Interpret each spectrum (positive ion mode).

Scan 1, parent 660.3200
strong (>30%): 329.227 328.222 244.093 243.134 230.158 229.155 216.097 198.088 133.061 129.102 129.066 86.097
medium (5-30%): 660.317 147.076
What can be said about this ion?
Ion C27H46N7O12+, likely [M+H]+ of C27H45N7O12; structure open. This scan alone may not settle the call. Eluted at 1.9 min.
Peak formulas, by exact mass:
86.097 C5H12N+
129.066 C5H9N2O2+
129.102 C6H13N2O+
133.061 C4H9N2O3+
147.076 C5H11N2O3+
198.088 C8H12N3O3+
216.097 C8H14N3O4+
229.155 C11H21N2O3+
243.134 C11H19N2O4+
244.093 C9H14N3O5+
328.222 C16H30N3O4+
660.317 C27H46N7O12+ (precursor)

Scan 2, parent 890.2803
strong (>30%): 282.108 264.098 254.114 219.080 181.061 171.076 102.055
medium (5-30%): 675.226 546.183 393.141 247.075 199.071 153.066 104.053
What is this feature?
By mass alone: 171.076 C7H11N2O3+, 153.066 C7H9N2O2+, 102.055 C4H8NO2+. No formula scored well. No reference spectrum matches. Eluted at 1.9 min.

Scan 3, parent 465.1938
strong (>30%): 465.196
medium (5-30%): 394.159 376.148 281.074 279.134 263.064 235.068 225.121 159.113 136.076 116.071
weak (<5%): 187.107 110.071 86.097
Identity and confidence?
Ion C19H30N4NaO8+, likely [M+Na]+ of C19H30N4O8; structure open. Eluted at 1.9 min.
Peak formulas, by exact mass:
86.097 C5H12N+
110.071 C5H8N3+
116.071 C5H10NO2+
136.076 C8H10NO+
159.113 C7H15N2O2+
187.107 C8H15N2O3+
225.121 C9H18N2NaO3+
279.134 C14H19N2O4+ loss of C5H11N2NaO4
376.148 C16H23N3NaO6+ loss of C3H7NO2
394.159 C16H25N3NaO7+ loss of C3H5NO
465.196 C19H30N4NaO8+ (precursor)

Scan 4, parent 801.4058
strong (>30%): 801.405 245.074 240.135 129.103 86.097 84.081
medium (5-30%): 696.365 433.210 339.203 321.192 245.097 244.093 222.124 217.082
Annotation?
By mass alone: 129.103 C6H13N2O+, 86.097 C5H12N+, 84.081 C5H10N+. No formula scored well. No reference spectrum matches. Eluted at 1.9 min.

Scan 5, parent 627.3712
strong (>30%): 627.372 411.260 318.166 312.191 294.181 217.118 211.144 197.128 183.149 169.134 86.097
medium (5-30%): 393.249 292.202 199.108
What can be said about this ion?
Tentatively CCC(C)C(NC(=O)C1CCCN1C(=O)C(N)C(C)C)C(=O)NC(C(=O)N1CCCC1C(=O)NC(C(=O)O)C(C)O)C(C)O or a related isomer (C29H50N6O9, [M+H]+). Class: Polypeptides. Eluted at 1.9 min.
Possible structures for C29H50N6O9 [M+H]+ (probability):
CCC(C)C(NC(=O)C1CCCN1C(=O)C(N)C(C)C)C(=O)NC(C(=O)N1CCCC1C(=O)NC(C(=O)O)C(C)O)C(C)O 26%
CC(C)CC(NC(=O)C1CCCN1C(=O)C(N)C(C)C)C(=O)NC(C(=O)N1CCCC1C(=O)NC(C(=O)O)C(C)O)C(C)O (in silico) 6%
something else 68%
Peak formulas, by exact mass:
86.097 C5H12N+
169.134 C9H17N2O+
183.149 C10H19N2O+
197.128 C10H17N2O2+
199.108 C9H15N2O3+
211.144 C11H19N2O2+
217.118 C9H17N2O4+
292.202 C16H26N3O2+
294.181 C15H24N3O3+
312.191 C15H26N3O4+
318.166 C13H24N3O6+
627.372 C29H51N6O9+ (precursor)

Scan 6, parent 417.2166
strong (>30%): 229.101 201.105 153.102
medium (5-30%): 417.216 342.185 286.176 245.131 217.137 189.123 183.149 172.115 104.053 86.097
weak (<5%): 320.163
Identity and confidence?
Ion C18H33N4O5S+, likely [M+H]+ of C18H32N4O5S; structure open. Class: Polypeptides. Eluted at 1.9 min.
Possible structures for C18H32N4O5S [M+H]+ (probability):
CSCCC(NC(=O)C1CCCN1)C(=O)NC(CC(C)C)C(=O)NCC(=O)O (in silico) 12%
something else 88%
Peak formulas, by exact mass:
86.097 C5H12N+
104.053 C4H10NS+
153.102 C8H13N2O+
172.115 C9H18NS+
183.149 C10H19N2O+
189.123 C8H17N2O3+
201.105 C9H17N2OS+
217.137 C10H21N2OS+
245.131 C11H21N2O2S+ loss of C7H12N2O3
286.176 C13H24N3O4+ loss of C5H9NOS
342.185 C16H28N3O3S+ loss of C2H5NO2
417.216 C18H33N4O5S+ (precursor)

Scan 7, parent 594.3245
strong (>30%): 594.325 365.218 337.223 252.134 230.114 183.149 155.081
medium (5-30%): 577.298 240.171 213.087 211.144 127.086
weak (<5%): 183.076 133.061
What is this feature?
Tentatively CCC(C)C(NC(=O)C1CCCN1C(=O)CNC(=O)C1CCCN1)C(=O)N1CCCC1C(=O)NC(CC(N)=O)C(=O)O or a related isomer (C27H43N7O8, [M+H]+). Eluted at 1.9 min.
Possible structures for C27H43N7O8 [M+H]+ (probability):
CCC(C)C(NC(=O)C1CCCN1C(=O)CNC(=O)C1CCCN1)C(=O)N1CCCC1C(=O)NC(CC(N)=O)C(=O)O 70%
CC(C)CC(NC(=O)C1CCCN1C(=O)CNC(=O)C1CCCN1)C(=O)N1CCCC1C(=O)NC(CC(N)=O)C(=O)O (in silico) 4%
something else 26%
Peak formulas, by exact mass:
127.086 C6H11N2O+
133.061 C4H9N2O3+
155.081 C7H11N2O2+
183.076 C8H11N2O3+
183.149 C10H19N2O+
211.144 C11H19N2O2+
213.087 C9H13N2O4+
230.114 C9H16N3O4+
240.171 C12H22N3O2+
252.134 C12H18N3O3+
577.298 C27H41N6O8+ loss of NH3
594.325 C27H44N7O8+ (precursor)

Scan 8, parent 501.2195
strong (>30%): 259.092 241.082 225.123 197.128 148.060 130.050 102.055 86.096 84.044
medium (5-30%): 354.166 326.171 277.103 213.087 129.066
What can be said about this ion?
Ion C21H33N4O10+, likely [M+H]+ of C21H32N4O10; structure open. Eluted at 1.9 min.
Possible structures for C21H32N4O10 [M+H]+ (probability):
CC(C)CC(NC(=O)C1CCC(=O)N1)C(=O)NC(CCC(=O)O)C(=O)NC(CCC(=O)O)C(=O)O (in silico) 13%
CCC(C)C(NC(=O)C1CCC(=O)N1)C(=O)NC(CCC(=O)O)C(=O)NC(CCC(=O)O)C(=O)O (in silico) 5%
something else 82%
Peak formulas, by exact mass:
84.044 C4H6NO+
86.096 C5H12N+
102.055 C4H8NO2+
129.066 C5H9N2O2+
130.050 C5H8NO3+
148.060 C5H10NO4+
197.128 C10H17N2O2+
213.087 C9H13N2O4+
225.123 C11H17N2O3+
241.082 C10H13N2O5+
259.092 C10H15N2O6+
277.103 C10H17N2O7+
326.171 C15H24N3O5+ loss of C6H9NO5
354.166 C16H24N3O6+ loss of C5H9NO4

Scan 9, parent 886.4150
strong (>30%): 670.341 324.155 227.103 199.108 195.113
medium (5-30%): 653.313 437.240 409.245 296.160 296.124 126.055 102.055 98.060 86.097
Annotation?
By mass alone: 126.055 C6H8NO2+, 102.055 C4H8NO2+, 98.060 C5H8NO+, 86.097 C5H12N+. No formula scored well. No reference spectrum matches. Eluted at 1.9 min.

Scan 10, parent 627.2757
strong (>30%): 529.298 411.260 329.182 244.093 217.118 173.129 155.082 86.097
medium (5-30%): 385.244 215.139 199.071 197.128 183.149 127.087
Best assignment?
Tentative composition C23H44N6O12P+. This scan alone may not settle the call. Eluted at 1.9 min.
Peak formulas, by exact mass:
86.097 C5H12N+
127.087 C6H11N2O+
173.129 C8H17N2O2+
199.071 C8H11N2O4+
215.139 C10H19N2O3+
244.093 C9H14N3O5+
529.298 C23H41N6O8+ loss of H3PO4

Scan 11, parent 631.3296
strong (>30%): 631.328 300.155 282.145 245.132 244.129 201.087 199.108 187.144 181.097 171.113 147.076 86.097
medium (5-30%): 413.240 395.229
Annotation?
Ion C27H47N6O11+, likely [M+H]+ of C27H46N6O11; structure open. Eluted at 2.0 min.
Peak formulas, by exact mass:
86.097 C5H12N+
147.076 C5H11N2O3+
171.113 C8H15N2O2+
181.097 C9H13N2O2+
187.144 C9H19N2O2+
199.108 C9H15N2O3+
201.087 C8H13N2O4+
244.129 C10H18N3O4+
245.132 C19H17+
282.145 C13H20N3O4+
300.155 C13H22N3O5+
631.328 C27H47N6O11+ (precursor)

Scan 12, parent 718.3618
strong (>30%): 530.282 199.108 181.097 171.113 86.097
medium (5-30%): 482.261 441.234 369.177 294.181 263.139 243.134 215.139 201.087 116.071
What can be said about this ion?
Ion C30H52N7O13+, likely [M+H]+ of C30H51N7O13; structure open. Eluted at 2.0 min.
Peak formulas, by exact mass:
86.097 C5H12N+
116.071 C5H10NO2+
171.113 C8H15N2O2+
181.097 C9H13N2O2+
199.108 C9H15N2O3+
201.087 C8H13N2O4+
215.139 C10H19N2O3+
243.134 C11H19N2O4+
263.139 C14H19N2O3+
294.181 C15H24N3O3+

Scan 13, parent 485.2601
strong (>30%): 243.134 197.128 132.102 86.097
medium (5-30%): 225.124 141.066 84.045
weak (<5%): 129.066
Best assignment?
Tentative composition C22H37N4O8+. Class: Carboxylic acids and derivatives. Eluted at 2.0 min.
Peak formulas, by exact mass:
84.045 C4H6NO+
86.097 C5H12N+
129.066 C5H9N2O2+
132.102 C6H14NO2+
141.066 C6H9N2O2+
197.128 C10H17N2O2+
225.124 C11H17N2O3+
243.134 C11H19N2O4+

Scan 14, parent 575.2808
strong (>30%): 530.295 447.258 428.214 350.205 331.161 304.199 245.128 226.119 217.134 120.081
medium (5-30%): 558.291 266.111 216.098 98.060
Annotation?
Ion formula C27H39N6O8+; adduct and structure open. Class: Polypeptides. Eluted at 2.0 min.
Peak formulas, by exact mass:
98.060 C5H8NO+
120.081 C8H10N+
216.098 C8H14N3O4+
217.134 C13H17N2O+
226.119 C10H16N3O3+
245.128 C14H17N2O2+
304.199 C12H26N5O4+
331.161 C13H23N4O6+
428.214 C18H30N5O7+ loss of C9H9NO

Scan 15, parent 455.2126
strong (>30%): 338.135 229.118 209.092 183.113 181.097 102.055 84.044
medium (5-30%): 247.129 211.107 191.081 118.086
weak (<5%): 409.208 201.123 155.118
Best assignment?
Tentative composition C20H31N4O8+. Eluted at 2.0 min.
Possible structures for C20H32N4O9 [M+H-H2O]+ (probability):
CC(C)C(NC(=O)C(CCC(=O)O)NC(=O)C1CCCN1C(=O)C(N)CCC(=O)O)C(=O)O (in silico) 12%
something else 88%
Peak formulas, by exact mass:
84.044 C4H6NO+
102.055 C4H8NO2+
118.086 C5H12NO2+
181.097 C9H13N2O2+
183.113 C9H15N2O2+
191.081 C10H11N2O2+
209.092 C10H13N2O3+
211.107 C10H15N2O3+
229.118 C10H17N2O4+
247.129 C10H19N2O5+
338.135 C15H20N3O6+ loss of C5H11NO2

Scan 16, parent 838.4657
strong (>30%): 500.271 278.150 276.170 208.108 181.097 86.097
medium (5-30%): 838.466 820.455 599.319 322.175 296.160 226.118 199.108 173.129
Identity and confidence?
Losses from the precursor: H2O to 820.455. By mass alone: 173.129 C8H17N2O2+, 86.097 C5H12N+. No formula scored well. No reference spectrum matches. Eluted at 2.0 min.

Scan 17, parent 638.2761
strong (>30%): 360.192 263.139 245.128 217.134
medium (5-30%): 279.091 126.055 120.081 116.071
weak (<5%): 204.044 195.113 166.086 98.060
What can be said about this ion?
By mass alone: 126.055 C6H8NO2+, 120.081 C8H10N+, 116.071 C5H10NO2+. Tentative formulas, best first: C26H44N3O15+ (100% of fragment height). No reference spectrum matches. Eluted at 2.0 min.

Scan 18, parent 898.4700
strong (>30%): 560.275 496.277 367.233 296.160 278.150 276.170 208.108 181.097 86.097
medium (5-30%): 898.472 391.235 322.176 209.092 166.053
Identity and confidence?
By mass alone: 86.097 C5H12N+. No formula scored well. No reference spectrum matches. Eluted at 2.0 min.

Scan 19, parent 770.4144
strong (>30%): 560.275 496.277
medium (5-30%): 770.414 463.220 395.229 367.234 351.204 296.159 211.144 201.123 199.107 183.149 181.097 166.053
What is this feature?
No formula scored well. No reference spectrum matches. Eluted at 2.1 min.

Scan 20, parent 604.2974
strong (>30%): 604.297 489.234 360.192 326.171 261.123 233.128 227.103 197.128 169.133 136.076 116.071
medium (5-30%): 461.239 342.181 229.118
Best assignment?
[M+H]+ of C29H41N5O9; probably beta-casochemotide-1, CC(C)C(NC(=O)C1CCCN1C(=O)C(N)Cc1ccc(O)cc1)C(=O)NC(CCC(=O)O)C(=O)N1CCCC1C(=O)O or a near isomer. Class: Polypeptides. Eluted at 2.1 min.
Possible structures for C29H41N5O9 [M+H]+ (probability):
beta-casochemotide-1, CC(C)C(NC(=O)C1CCCN1C(=O)C(N)Cc1ccc(O)cc1)C(=O)NC(CCC(=O)O)C(=O)N1CCCC1C(=O)O 79%
something else 21%
Peak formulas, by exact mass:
116.071 C5H10NO2+
136.076 C8H10NO+
169.133 C9H17N2O+
197.128 C10H17N2O2+
227.103 C10H15N2O4+
229.118 C10H17N2O4+
233.128 C13H17N2O2+
261.123 C14H17N2O3+
326.171 C15H24N3O5+
342.181 C19H24N3O3+
360.192 C19H26N3O4+
461.239 C23H33N4O6+ loss of C6H9NO3
489.234 C24H33N4O7+ loss of C5H9NO2
604.297 C29H42N5O9+ (precursor)

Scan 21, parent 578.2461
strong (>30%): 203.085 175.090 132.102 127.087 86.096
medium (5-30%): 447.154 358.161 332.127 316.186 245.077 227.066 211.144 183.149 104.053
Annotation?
Tentative composition C23H40N5O10S+. This scan alone may not settle the call. Eluted at 2.1 min.
Peak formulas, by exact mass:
86.096 C5H12N+
104.053 C4H10NS+
127.087 C6H11N2O+
132.102 C6H14NO2+
175.090 C7H15N2OS+
183.149 C10H19N2O+
211.144 C11H19N2O2+
227.066 C9H11N2O5+
245.077 C9H13N2O6+
316.186 C14H26N3O5+
332.127 C13H22N3O5S+
358.161 C15H24N3O7+
447.154 C17H27N4O8S+ loss of C6H13NO2

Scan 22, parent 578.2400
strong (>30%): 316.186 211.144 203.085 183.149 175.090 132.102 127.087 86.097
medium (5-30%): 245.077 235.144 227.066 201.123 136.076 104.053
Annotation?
By mass alone: 136.076 C8H10NO+, 132.102 C6H14NO2+, 127.087 C6H11N2O+, 86.097 C5H12N+. No formula scored well. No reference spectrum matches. Eluted at 2.1 min.

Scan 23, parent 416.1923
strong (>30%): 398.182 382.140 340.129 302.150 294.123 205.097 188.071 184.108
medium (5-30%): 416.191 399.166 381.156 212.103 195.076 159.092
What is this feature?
[M+H]+ of C20H25N5O5; probably NC(=O)CC(N)C(=O)N1CCCC1C(=O)NC(Cc1c[nH]c2ccccc12)C(=O)O or a near isomer. Class: Carboxylic acids and derivatives. Eluted at 2.1 min.
Possible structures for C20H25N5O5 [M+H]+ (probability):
NC(=O)CC(N)C(=O)N1CCCC1C(=O)NC(Cc1c[nH]c2ccccc12)C(=O)O 75%
something else 25%
Peak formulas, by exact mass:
159.092 C10H11N2+
184.108 C8H14N3O2+
188.071 C11H10NO2+
195.076 C9H11N2O3+
205.097 C11H13N2O2+
212.103 C9H14N3O3+
294.123 C17H16N3O2+ loss of C3H10N2O3
302.150 C16H20N3O3+ loss of C4H6N2O2
340.129 C18H18N3O4+ loss of C2H8N2O
381.156 C20H21N4O4+ loss of H2O + NH3
398.182 C20H24N5O4+ loss of H2O
399.166 C20H23N4O5+ loss of NH3
416.191 C20H26N5O5+ (precursor)

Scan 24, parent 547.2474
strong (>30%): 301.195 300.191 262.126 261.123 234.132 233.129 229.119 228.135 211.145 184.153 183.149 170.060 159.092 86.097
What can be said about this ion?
Ion C23H36N6NaO8+, likely [M+Na]+ of C23H36N6O8; structure open. Class: Polypeptides. This scan alone may not settle the call. Eluted at 2.1 min.
Peak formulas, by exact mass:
86.097 C5H12N+
159.092 C10H11N2+
170.060 C11H8NO+
183.149 C10H19N2O+
184.153 C6H19N5Na+
211.145 C11H19N2O2+
228.135 C10H18N3O3+
233.129 C13H17N2O2+
234.132 C9H17N5NaO+
261.123 C14H17N2O3+
300.191 C14H26N3O4+
301.195 C10H26N6NaO3+

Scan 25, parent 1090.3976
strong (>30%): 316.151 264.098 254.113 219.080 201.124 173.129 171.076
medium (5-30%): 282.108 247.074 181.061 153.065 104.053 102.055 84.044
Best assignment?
By mass alone: 173.129 C8H17N2O2+, 171.076 C7H11N2O3+, 102.055 C4H8NO2+, 84.044 C4H6NO+. No formula scored well. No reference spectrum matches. Eluted at 2.1 min.

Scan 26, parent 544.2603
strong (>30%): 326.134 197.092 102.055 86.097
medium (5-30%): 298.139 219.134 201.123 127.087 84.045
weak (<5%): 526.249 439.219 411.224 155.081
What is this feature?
Ion C23H38N5O10+, likely [M+H]+ of C23H37N5O10; structure open. Eluted at 2.1 min.
Peak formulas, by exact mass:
84.045 C4H6NO+
86.097 C5H12N+
102.055 C4H8NO2+
127.087 C6H11N2O+
155.081 C7H11N2O2+
197.092 C9H13N2O3+
201.123 C9H17N2O3+
219.134 C9H19N2O4+
298.139 C13H20N3O5+
326.134 C14H20N3O6+

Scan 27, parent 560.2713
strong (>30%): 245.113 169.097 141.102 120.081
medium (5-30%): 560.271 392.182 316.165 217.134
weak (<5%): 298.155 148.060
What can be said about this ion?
[M+H]+ of C27H37N5O8; probably CC(N)C(=O)N1CCCC1C(=O)NC(Cc1ccccc1)C(=O)N1CCCC1C(=O)NC(CCC(=O)O)C(=O)O or a near isomer. Class: Polypeptides. Eluted at 2.1 min.
Possible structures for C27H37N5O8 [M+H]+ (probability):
CC(N)C(=O)N1CCCC1C(=O)NC(Cc1ccccc1)C(=O)N1CCCC1C(=O)NC(CCC(=O)O)C(=O)O 77%
something else 23%
Peak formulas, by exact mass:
120.081 C8H10N+
141.102 C7H13N2O+
169.097 C8H13N2O2+
217.134 C13H17N2O+
245.113 C10H17N2O5+
316.165 C17H22N3O3+
392.182 C19H26N3O6+ loss of C8H12N2O2
560.271 C27H38N5O8+ (precursor)

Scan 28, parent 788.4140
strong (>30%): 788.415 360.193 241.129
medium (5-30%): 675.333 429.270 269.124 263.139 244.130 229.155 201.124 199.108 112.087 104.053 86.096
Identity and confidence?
Tentative composition C33H58N9O13+. Eluted at 2.1 min.
Peak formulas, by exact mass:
86.096 C5H12N+
112.087 C5H10N3+
199.108 C9H15N2O3+
201.124 C9H17N2O3+
229.155 C11H21N2O3+
263.139 C14H19N2O3+
788.415 C33H58N9O13+ (precursor)

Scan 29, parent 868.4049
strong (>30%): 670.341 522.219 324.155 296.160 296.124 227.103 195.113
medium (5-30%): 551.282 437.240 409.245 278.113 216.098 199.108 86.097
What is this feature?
Ion C37H58N9O15+, likely [M+H]+ of C37H57N9O15; structure open. Eluted at 2.1 min.
Peak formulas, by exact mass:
86.097 C5H12N+
195.113 C10H15N2O2+
199.108 C9H15N2O3+
227.103 C10H15N2O4+
278.113 C13H16N3O4+
296.124 C13H18N3O5+
296.160 C14H22N3O4+
324.155 C15H22N3O5+

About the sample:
Species: Pseudomonas chlororaphis
Instrument: Q Exactive
Medium: LB agar
Genotype: wild type
Time: 96 h
Study: Pseud Bac timecourse 2
